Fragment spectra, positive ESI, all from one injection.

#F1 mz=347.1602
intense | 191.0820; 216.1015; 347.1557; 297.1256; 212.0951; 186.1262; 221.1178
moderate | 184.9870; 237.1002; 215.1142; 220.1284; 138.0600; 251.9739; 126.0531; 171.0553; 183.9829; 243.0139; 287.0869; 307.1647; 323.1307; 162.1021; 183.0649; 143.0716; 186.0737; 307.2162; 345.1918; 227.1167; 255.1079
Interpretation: Best ion formula, uncertain: C18H23N2O5+. Eluted at 4.6 min.

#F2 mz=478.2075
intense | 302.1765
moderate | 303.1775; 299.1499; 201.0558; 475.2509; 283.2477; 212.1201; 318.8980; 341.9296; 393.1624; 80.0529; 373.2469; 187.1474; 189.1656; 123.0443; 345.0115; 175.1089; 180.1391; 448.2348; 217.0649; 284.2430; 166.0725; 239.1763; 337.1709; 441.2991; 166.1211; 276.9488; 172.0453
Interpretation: Best ion formula, uncertain: C24H32NO9+. Eluted at 4.6 min.
Peak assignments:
302.1765: C18H24NO3+
299.1499: C15H23O6+
217.0649: C16H9O+
187.1474: C14H19+
180.1391: C11H18NO+
172.0453: C3H10NO7+
123.0443: C7H7O2+

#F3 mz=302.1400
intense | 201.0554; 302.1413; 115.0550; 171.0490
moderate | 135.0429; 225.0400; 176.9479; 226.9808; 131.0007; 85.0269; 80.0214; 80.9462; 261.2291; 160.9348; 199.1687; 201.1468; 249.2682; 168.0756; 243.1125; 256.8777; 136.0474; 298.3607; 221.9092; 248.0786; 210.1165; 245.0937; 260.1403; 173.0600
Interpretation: Best ion formula, uncertain: C17H20NO4+. Some main peaks are unassigned, so the spectrum may be mixed. Eluted at 4.6 min.

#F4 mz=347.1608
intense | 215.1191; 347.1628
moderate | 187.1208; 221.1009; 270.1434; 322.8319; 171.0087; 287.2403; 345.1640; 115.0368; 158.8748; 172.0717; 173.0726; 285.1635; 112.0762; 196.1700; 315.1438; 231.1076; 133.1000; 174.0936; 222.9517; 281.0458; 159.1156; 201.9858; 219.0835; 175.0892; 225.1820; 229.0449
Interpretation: Likely formula C18H22N2O5 ([M+H]+, ion C18H23N2O5+). A better scan would help confirm this. Eluted at 4.7 min.
Candidates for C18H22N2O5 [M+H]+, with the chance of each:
CCOC(=O)n1cc(CCNC(C)=O)c2cc(OC)c(C(C)=O)cc21, p=0.28
other, p=0.72
Peak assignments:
347.1628: C18H23N2O5+ (precursor)
215.1191: C13H15N2O+
112.0762: C6H10NO+

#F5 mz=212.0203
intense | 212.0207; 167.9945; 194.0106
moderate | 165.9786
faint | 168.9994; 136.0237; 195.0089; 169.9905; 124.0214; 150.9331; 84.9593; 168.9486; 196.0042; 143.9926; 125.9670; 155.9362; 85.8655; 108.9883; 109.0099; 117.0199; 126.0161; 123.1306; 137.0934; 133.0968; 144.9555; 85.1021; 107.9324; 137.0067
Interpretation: [M+H]+ of C9H9NOS2, probably 2-(1,3-benzothiazol-2-ylsulfanyl)ethanol, OCCSc1nc2ccccc2s1. A better scan would help confirm this. Eluted at 4.7 min.
Candidates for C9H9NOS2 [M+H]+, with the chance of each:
2-(1,3-benzothiazol-2-ylsulfanyl)ethanol, OCCSc1nc2ccccc2s1, p=0.74
other, p=0.26
Peak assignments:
212.0207: C9H10NOS2+ (precursor)
167.9945: C7H6NS2+ (loss of C2H4O)
165.9786: C7H4NS2+ (loss of C2H6O)
124.0214: C6H6NS+ (loss of C3H4OS)

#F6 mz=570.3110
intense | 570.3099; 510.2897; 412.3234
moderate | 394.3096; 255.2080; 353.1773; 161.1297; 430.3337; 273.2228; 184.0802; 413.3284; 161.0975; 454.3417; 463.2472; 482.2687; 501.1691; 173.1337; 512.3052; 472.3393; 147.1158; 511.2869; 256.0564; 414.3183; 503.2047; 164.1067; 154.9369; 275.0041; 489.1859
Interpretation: Best ion formula, uncertain: C29H48NO8S+. A better scan would help confirm this. Eluted at 4.7 min.

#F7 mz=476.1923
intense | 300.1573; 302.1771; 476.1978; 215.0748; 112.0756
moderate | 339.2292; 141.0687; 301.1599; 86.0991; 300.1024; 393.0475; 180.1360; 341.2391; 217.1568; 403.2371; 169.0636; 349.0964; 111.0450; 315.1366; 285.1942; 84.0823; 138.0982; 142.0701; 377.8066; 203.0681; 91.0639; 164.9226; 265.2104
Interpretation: Best ion formula, uncertain: C24H30NO9+. A better scan would help confirm this. Eluted at 4.7 min.

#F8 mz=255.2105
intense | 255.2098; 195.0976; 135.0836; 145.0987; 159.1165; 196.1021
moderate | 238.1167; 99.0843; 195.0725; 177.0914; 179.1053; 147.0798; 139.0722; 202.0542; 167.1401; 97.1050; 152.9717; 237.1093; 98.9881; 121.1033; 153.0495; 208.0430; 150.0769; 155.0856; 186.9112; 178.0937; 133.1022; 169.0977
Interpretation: Best ion formula, uncertain: C19H27+. A better scan would help confirm this. Some main peaks are unassigned, so the spectrum may be mixed. Eluted at 4.7 min.

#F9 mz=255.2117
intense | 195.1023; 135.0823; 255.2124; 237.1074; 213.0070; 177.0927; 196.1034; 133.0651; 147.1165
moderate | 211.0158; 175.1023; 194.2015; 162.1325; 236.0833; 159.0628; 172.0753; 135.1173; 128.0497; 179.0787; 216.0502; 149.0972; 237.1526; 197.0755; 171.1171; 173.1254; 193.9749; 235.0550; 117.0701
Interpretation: Best ion formula, uncertain: C19H27+. A better scan would help confirm this. Some main peaks are unassigned, so the spectrum may be mixed. Eluted at 4.7 min.

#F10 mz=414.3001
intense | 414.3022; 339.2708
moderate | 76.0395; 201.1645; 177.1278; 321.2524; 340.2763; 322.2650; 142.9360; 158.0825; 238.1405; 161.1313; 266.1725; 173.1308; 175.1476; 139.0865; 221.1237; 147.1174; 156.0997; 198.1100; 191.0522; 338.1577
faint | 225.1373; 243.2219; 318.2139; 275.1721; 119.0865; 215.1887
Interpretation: Ion formula C26H40NO3+; adduct and structure open. Eluted at 4.7 min.

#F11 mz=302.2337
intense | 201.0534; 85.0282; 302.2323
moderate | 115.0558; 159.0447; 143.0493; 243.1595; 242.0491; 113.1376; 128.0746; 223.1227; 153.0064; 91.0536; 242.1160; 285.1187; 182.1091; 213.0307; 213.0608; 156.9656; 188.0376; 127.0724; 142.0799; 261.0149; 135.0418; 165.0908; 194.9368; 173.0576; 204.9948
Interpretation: Ion formula C16H32NO4+; adduct and structure open. A better scan would help confirm this. Eluted at 4.7 min.

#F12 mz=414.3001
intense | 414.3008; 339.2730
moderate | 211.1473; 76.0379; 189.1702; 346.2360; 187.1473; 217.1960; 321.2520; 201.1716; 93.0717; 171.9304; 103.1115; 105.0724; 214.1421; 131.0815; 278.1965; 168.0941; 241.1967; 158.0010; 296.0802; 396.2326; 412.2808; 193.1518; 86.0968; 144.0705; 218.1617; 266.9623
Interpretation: Best ion formula, uncertain: C26H40NO3+. Eluted at 4.7 min.

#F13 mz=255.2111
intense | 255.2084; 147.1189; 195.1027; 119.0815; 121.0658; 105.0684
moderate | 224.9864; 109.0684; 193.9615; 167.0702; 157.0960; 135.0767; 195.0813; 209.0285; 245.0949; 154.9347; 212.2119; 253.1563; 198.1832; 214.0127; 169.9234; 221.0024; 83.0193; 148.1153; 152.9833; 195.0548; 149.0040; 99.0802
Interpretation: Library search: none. No formula scored well. Eluted at 4.8 min.

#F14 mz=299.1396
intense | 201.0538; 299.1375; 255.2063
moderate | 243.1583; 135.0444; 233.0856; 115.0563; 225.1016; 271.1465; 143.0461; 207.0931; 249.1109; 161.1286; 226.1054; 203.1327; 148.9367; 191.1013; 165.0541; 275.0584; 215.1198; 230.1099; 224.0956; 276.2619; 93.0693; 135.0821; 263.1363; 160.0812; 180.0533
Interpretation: Best ion formula, uncertain: C17H19N2O3+. Eluted at 4.8 min.
Peak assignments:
299.1375: C17H19N2O3+ (precursor)
225.1016: C14H13N2O+ (loss of C3H6O2)
201.0538: C12H9O3+ (loss of C5H10N2)
165.0541: C9H9O3+
143.0461: C5H7N2O3+
135.0444: C8H7O2+
93.0693: C7H9+

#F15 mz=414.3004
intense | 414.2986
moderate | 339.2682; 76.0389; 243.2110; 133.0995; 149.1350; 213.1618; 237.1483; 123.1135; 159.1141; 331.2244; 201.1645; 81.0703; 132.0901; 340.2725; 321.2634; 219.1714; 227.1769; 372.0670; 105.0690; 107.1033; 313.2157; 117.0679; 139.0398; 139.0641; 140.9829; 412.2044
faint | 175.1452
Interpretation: Ion formula C26H40NO3+; adduct and structure open. Eluted at 4.8 min.

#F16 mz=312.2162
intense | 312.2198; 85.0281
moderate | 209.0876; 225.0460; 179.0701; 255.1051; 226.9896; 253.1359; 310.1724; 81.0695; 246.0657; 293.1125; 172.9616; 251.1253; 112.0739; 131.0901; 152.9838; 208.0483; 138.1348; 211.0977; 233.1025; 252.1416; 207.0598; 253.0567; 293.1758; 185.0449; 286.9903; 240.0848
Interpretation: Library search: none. No formula scored well. Fragments with one fitting formula: 85.0281 C4H5O2+, 81.0695 C6H9+. Eluted at 4.8 min.

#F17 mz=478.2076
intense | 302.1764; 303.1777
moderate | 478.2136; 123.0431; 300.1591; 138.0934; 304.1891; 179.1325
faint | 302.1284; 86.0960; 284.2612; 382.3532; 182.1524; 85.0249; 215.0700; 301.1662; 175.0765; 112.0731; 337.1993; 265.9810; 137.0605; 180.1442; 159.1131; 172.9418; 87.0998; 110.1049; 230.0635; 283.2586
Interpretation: Best ion formula, uncertain: C24H32NO9+. A better scan would help confirm this. Eluted at 4.8 min.
Peak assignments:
302.1764: C18H24NO3+
300.1591: C18H22NO3+
86.0960: C5H12N+

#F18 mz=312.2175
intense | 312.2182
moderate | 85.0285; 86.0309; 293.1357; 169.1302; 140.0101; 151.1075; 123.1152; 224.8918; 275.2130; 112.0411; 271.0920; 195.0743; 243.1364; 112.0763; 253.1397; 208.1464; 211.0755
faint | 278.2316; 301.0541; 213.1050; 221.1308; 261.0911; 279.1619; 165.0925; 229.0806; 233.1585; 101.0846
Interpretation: Best ion formula, uncertain: C17H30NO4+. Eluted at 4.8 min.

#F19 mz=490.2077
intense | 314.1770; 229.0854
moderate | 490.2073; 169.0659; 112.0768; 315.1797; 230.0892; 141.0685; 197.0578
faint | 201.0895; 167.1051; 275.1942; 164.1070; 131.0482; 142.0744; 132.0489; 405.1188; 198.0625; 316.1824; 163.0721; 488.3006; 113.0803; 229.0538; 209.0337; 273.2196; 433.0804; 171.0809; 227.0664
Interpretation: Best ion formula, uncertain: C25H32NO9+. A better scan would help confirm this. Eluted at 4.9 min.

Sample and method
Organism or sample type: Homo sapiens
Mass spectrometer: maXis 4G
Preparation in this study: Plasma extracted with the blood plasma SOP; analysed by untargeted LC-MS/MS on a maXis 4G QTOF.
Material: blood plasma
Clinical group: healthy
Project: Nobel twin study blood plasma
